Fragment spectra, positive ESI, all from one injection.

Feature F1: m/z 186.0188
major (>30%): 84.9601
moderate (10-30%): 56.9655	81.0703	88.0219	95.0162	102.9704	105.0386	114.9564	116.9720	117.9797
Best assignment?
Reads as inorganic or metal-containing ion. A better scan would help confirm this. Retention 2.4 min.

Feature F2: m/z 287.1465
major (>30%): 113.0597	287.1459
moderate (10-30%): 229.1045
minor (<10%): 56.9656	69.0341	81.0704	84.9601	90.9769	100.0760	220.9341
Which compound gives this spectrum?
By mass alone: 100.0760 C5H10NO+, 81.0704 C6H9+, 69.0341 C4H5O+. No formula scored well. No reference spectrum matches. Retention 2.4 min.

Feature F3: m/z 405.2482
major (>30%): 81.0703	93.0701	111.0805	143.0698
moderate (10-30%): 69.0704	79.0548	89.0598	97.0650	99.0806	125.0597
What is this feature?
C20H37O8+; most likely C20H36O8 as [M+H]+. No structure assigned. Retention 2.4 min.
Assigned peaks: 69.0704 C5H9+; 79.0548 C6H7+; 81.0703 C6H9+; 89.0598 C4H9O2+; 93.0701 C7H9+; 97.0650 C6H9O+; 99.0806 C6H11O+; 111.0805 C7H11O+; 125.0597 C7H9O2+; 143.0698 C7H11O3+

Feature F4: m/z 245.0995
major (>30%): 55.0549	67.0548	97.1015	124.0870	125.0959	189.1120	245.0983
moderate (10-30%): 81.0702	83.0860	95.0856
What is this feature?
By mass alone: 124.0870 C6H10N3+, 95.0856 C7H11+, 83.0860 C6H11+, 81.0702 C6H9+, 67.0548 C5H7+, 55.0549 C4H7+. No formula scored well. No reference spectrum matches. Retention 2.4 min.

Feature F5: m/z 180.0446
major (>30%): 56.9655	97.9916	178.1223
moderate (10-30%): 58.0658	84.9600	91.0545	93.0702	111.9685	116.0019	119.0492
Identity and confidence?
By mass alone: 58.0658 C3H8N+. No formula scored well. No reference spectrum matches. Retention 2.4 min.

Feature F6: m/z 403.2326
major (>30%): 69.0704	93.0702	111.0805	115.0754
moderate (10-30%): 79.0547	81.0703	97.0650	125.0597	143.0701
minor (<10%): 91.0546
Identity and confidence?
C20H35O8+; most likely C20H34O8 as [M+H]+. No structure assigned. Retention 2.4 min.
Assigned peaks: 69.0704 C5H9+; 79.0547 C6H7+; 81.0703 C6H9+; 91.0546 C7H7+; 93.0702 C7H9+; 97.0650 C6H9O+; 111.0805 C7H11O+; 115.0754 C6H11O2+; 125.0597 C7H9O2+; 143.0701 C7H11O3+

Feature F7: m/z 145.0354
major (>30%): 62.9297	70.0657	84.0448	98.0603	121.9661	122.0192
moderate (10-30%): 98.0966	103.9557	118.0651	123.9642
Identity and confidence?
By mass alone: 84.0448 C4H6NO+. Possible markers: 84.0448 (glutamate or glutamine fragment). No formula scored well. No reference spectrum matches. Retention 2.5 min.

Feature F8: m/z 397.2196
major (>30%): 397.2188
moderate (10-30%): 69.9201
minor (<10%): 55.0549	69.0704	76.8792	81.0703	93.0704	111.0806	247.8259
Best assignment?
By mass alone: 111.0806 C7H11O+, 93.0704 C7H9+, 81.0703 C6H9+, 69.0704 C5H9+, 55.0549 C4H7+. No formula scored well. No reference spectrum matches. Retention 2.5 min.

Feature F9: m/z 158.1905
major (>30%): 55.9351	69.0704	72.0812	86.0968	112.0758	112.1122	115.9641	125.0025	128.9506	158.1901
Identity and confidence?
By mass alone: 86.0968 C5H12N+, 72.0812 C4H10N+. Possible markers: 86.0968 (leucine or isoleucine immonium). No formula scored well. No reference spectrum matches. Retention 2.5 min.

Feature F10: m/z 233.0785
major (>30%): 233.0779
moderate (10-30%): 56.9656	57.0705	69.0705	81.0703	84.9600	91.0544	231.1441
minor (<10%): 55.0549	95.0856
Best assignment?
By mass alone: 95.0856 C7H11+, 91.0544 C7H7+, 81.0703 C6H9+, 69.0705 C5H9+, 57.0705 C4H9+, 55.0549 C4H7+. Possible markers: 91.0544 (benzyl or tropylium). No formula scored well. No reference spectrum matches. Retention 2.5 min.

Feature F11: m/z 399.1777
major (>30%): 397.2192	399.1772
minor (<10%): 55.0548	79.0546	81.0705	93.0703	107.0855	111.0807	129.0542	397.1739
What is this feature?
Ion formula probably C21H28NaO6+. This ion alone may not settle the call. Retention 2.5 min.

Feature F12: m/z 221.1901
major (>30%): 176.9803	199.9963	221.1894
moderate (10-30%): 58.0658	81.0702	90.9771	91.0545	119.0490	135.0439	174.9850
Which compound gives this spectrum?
Ion formula probably C15H25O+. The call may need more than this one scan. Retention 2.5 min.

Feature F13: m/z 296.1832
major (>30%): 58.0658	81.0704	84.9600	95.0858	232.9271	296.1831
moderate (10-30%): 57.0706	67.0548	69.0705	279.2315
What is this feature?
The ion is C14H27NNaO4+. This ion alone may not settle the call. Retention 2.5 min.
Assigned peaks: 57.0706 C4H9+; 58.0658 C3H8N+; 67.0548 C5H7+; 69.0705 C5H9+; 81.0704 C6H9+; 95.0858 C7H11+; 296.1831 precursor

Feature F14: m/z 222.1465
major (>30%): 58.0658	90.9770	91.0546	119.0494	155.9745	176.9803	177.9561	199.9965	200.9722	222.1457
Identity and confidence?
Ion formula probably C11H21NNaO2+. This ion alone may not settle the call. Retention 2.6 min.

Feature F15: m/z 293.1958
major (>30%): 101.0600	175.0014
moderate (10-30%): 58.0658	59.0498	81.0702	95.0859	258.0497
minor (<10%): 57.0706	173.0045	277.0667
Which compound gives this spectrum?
C14H29O6+; most likely C14H28O6 as [M+H]+. No structure assigned. Retention 2.6 min.
Assigned peaks: 57.0706 C4H9+; 59.0498 C3H7O+; 81.0702 C6H9+; 95.0859 C7H11+ (C7H18O6 lost); 101.0600 C5H9O2+ (C9H20O4 lost)

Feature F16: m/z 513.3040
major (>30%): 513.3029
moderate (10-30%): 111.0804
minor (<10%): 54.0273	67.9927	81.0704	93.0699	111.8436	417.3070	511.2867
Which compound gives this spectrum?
By mass alone: 111.0804 C7H11O+, 93.0699 C7H9+, 81.0704 C6H9+. No formula scored well. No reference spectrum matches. Retention 2.6 min.

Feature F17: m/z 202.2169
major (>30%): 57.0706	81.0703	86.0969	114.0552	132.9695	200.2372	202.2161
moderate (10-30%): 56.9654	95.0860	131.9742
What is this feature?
Ion formula probably C12H28NO+. A better scan would help confirm this. Retention 2.6 min.

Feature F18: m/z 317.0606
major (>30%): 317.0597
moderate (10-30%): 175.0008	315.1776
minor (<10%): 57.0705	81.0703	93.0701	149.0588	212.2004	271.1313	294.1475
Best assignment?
By mass alone: 93.0701 C7H9+, 81.0703 C6H9+, 57.0705 C4H9+. No formula scored well. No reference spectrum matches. Retention 2.6 min.

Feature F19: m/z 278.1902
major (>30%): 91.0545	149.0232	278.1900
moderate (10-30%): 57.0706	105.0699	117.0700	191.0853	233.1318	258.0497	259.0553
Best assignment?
The ion is C20H24N+. Retention 2.6 min.
Assigned peaks: 57.0706 C4H9+; 91.0545 C7H7+ (C13H17N lost); 105.0699 C8H9+ (C12H15N lost); 117.0700 C9H9+ (C11H15N lost); 191.0853 C15H11+ (C5H13N lost); 233.1318 C18H17+ (C2H7N lost); 278.1900 precursor

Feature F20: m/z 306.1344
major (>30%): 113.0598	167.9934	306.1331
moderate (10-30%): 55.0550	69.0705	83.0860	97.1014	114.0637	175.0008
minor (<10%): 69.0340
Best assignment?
Ion formula probably C16H20NO5+. This ion alone may not settle the call. Retention 2.6 min.
Assigned peaks: 55.0550 C4H7+; 69.0340 C4H5O+; 69.0705 C5H9+; 83.0860 C6H11+; 97.1014 C7H13+; 113.0598 C6H9O2+ (C10H11NO3 lost)

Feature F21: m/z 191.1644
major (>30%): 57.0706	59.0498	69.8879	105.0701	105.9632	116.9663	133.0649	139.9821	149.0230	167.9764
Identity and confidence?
By mass alone: 59.0498 C3H7O+, 57.0706 C4H9+. No formula scored well. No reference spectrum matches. Retention 2.7 min.

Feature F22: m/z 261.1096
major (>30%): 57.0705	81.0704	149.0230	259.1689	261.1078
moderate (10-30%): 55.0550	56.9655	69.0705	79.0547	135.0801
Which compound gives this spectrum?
The ion is C13H18NaO4+. This ion alone may not settle the call. Retention 2.7 min.
Assigned peaks: 55.0550 C4H7+; 57.0705 C4H9+; 69.0705 C5H9+ (C8H9NaO4 lost); 79.0547 C6H7+ (C7H11NaO4 lost); 81.0704 C6H9+ (C7H9NaO4 lost); 135.0801 C9H11O+ (C4H7NaO3 lost); 149.0230 C8H5O3+ (C5H13NaO lost); 261.1078 precursor

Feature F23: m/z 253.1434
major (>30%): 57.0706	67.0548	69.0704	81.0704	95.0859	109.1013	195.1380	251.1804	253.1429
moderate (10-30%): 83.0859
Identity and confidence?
The ion is C14H21O4+. This ion alone may not settle the call. Retention 2.7 min.
Assigned peaks: 57.0706 C4H9+ (C10H12O4 lost); 67.0548 C5H7+ (C9H14O4 lost); 69.0704 C5H9+ (C9H12O4 lost); 81.0704 C6H9+ (C8H12O4 lost); 83.0859 C6H11+ (C8H10O4 lost); 95.0859 C7H11+ (C7H10O4 lost); 109.1013 C8H13+ (C6H8O4 lost); 195.1380 C12H19O2+ (C2H2O2 lost); 253.1429 precursor

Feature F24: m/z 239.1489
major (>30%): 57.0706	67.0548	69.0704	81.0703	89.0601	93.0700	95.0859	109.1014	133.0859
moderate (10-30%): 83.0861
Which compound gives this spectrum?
Ion formula probably C10H23O6+. Retention 2.7 min.
Assigned peaks: 57.0706 C4H9+ (C6H14O6 lost); 67.0548 C5H7+ (C5H16O6 lost); 69.0704 C5H9+ (C5H14O6 lost); 81.0703 C6H9+ (C4H14O6 lost); 83.0861 C6H11+ (C4H12O6 lost); 89.0601 C4H9O2+ (C6H14O4 lost); 93.0700 C7H9+ (C3H14O6 lost); 95.0859 C7H11+ (C3H12O6 lost); 109.1014 C8H13+ (C2H10O6 lost); 133.0859 C6H13O3+ (C4H10O3 lost)

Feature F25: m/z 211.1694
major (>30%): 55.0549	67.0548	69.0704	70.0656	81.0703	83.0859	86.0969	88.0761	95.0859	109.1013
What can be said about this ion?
By mass alone: 109.1013 C8H13+, 95.0859 C7H11+, 83.0859 C6H11+, 81.0703 C6H9+, 69.0704 C5H9+, 67.0548 C5H7+, 55.0549 C4H7+. No formula scored well. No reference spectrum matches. Retention 2.7 min.

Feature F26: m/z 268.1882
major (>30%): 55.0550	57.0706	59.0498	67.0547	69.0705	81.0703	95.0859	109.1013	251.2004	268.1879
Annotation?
By mass alone: 69.0705 C5H9+, 67.0547 C5H7+, 59.0498 C3H7O+, 57.0706 C4H9+, 55.0550 C4H7+. No formula scored well. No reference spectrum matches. Retention 2.7 min.

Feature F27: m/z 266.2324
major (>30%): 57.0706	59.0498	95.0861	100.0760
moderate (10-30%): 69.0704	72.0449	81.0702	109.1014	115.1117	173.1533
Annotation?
Ion formula probably C13H32NO4+. This ion alone may not settle the call. Retention 2.8 min.
Assigned peaks: 57.0706 C4H9+; 59.0498 C3H7O+; 69.0704 C5H9+ (C8H23NO4 lost); 81.0702 C6H9+ (C7H23NO4 lost); 95.0861 C7H11+ (C6H21NO4 lost); 109.1014 C8H13+ (C5H19NO4 lost); 115.1117 C7H15O+ (C6H17NO3 lost); 173.1533 C10H21O2+ (C3H11NO2 lost)

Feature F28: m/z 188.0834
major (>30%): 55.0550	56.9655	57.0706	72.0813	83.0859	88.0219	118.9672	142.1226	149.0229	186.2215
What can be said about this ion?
By mass alone: 83.0859 C6H11+, 72.0813 C4H10N+, 57.0706 C4H9+, 55.0550 C4H7+. No formula scored well. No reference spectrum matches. Retention 2.8 min.

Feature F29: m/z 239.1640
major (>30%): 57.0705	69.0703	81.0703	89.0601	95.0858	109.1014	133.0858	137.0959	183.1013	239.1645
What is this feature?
C14H23O3+; most likely C14H22O3 as [M+H]+. No structure assigned. Retention 2.8 min.
Assigned peaks: 57.0705 C4H9+ (C10H14O3 lost); 69.0703 C5H9+ (C9H14O3 lost); 81.0703 C6H9+ (C8H14O3 lost); 95.0858 C7H11+ (C7H12O3 lost); 109.1014 C8H13+ (C6H10O3 lost); 137.0959 C9H13O+ (C5H10O2 lost); 183.1013 C10H15O3+ (C4H8 lost); 239.1645 precursor

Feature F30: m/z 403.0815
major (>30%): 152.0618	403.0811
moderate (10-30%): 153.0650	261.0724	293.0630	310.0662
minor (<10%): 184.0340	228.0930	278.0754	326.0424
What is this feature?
C24H19O2S2+; most likely C24H18O2S2 as [M+H]+. No structure assigned. Class: Benzene and substituted derivatives. Retention 2.8 min.
Assigned peaks: 152.0618 C12H8+•; 261.0724 C18H13S+ (C6H6O2S lost); 293.0630 C18H13O2S+ (C6H6S lost); 403.0811 precursor
Ranked candidates: 1-(benzenesulfinyl)-4-[4-(benzenesulfinyl)phenyl]benzene, O=S(c1ccccc1)c1ccc(-c2ccc(S(=O)c3ccccc3)cc2)cc1 as [M+H]+ (0.44); O=S(c1ccccc1)c1ccc([S+](=O)(c2ccccc2)c2ccccc2)cc1 as [M]+ (in silico) (0.04); none of these (0.52)

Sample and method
Mass spectrometer: Q Exactive Plus
Sample metadata: run type: pooled QC; method: C8 column, positive mode, Q Exactive Plus
Data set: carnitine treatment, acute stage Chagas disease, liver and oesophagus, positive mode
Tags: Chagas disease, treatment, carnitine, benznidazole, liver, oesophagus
